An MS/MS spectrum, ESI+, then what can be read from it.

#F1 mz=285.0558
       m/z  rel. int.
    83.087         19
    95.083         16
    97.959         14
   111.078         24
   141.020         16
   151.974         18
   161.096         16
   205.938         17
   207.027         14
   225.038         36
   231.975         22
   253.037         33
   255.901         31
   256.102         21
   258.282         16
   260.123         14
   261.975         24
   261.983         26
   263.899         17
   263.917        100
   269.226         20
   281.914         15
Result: Unknown. Retention time: 3.3 min.

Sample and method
Species: Dictyotales
Acquired on: UHPLC-ESI-MS qTof
Preparation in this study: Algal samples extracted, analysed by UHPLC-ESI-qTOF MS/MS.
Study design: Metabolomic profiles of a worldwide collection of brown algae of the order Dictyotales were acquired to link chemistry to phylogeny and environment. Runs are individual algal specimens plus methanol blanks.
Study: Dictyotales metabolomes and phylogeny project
